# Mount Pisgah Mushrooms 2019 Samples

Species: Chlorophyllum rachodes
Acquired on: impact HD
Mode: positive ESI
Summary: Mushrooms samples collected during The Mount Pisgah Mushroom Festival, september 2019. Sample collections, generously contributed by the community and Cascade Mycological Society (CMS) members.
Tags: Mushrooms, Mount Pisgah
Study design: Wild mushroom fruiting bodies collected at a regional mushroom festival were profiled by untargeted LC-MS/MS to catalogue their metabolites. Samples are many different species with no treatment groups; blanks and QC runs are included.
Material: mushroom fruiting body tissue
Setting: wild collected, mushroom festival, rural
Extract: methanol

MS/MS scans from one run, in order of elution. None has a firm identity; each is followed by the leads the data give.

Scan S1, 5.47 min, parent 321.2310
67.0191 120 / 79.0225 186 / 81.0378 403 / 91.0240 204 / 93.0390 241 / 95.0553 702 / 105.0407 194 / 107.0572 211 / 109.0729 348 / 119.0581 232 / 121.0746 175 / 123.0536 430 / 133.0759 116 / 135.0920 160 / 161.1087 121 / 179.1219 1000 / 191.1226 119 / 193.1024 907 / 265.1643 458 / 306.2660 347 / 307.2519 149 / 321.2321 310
By mass alone: 135.0920 C8H11N2+, 133.0759 C8H9N2+.

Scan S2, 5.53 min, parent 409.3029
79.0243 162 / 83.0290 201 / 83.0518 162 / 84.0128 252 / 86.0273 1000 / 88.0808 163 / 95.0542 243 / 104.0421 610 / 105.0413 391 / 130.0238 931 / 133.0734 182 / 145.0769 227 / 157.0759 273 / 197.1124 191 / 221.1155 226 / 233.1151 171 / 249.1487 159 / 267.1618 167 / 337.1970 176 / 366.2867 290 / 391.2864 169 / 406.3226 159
By mass alone: 157.0759 C10H9N2+.

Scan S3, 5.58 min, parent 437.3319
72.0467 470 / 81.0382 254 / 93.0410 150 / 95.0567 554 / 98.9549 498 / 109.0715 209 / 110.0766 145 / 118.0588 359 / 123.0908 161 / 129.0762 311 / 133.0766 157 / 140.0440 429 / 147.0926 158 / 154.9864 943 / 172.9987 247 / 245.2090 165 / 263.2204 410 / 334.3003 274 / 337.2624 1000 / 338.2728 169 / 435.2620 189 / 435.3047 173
By mass alone: 123.0908 C7H11N2+.

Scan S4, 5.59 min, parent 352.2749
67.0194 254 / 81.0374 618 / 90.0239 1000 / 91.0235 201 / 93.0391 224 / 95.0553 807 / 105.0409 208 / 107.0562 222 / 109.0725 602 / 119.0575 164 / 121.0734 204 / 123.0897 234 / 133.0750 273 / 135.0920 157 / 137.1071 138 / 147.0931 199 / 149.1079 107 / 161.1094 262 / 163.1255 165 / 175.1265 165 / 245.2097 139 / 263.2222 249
By mass alone: 137.1071 C8H13N2+, 135.0920 C8H11N2+.

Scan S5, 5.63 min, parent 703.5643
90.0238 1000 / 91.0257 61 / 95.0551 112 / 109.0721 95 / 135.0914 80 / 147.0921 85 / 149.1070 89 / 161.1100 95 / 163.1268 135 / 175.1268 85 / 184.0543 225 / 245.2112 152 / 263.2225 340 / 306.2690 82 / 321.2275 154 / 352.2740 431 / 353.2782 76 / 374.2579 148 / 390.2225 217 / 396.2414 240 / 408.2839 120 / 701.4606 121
By mass alone: 149.1070 C9H13N2+, 147.0921 C9H11N2+, 135.0914 C8H11N2+.

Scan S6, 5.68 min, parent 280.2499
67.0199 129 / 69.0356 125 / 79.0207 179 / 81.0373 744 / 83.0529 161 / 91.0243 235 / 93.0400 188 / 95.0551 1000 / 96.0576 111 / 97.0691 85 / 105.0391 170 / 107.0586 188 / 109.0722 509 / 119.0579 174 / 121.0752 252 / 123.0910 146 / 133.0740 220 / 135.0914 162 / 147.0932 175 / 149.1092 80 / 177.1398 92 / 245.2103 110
By mass alone: 135.0914 C8H11N2+, 123.0910 C7H11N2+, 121.0752 C7H9N2+.

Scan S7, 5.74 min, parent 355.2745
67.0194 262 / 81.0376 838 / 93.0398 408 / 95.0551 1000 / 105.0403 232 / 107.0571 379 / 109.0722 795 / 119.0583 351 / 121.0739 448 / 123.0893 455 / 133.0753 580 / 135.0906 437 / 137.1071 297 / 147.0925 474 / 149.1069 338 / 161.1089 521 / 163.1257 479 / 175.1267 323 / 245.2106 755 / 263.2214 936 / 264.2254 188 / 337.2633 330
Neutral losses: H2O to 337.2633. By mass alone: 149.1069 C9H13N2+, 137.1071 C8H13N2+, 133.0753 C8H9N2+.

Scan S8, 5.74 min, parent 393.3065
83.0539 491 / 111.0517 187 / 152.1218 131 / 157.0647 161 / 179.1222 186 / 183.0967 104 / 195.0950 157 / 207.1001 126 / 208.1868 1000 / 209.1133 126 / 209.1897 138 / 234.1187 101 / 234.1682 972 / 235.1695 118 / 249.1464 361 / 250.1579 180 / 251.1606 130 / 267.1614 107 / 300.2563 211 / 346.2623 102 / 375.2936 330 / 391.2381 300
Neutral losses: H2O to 375.2936.
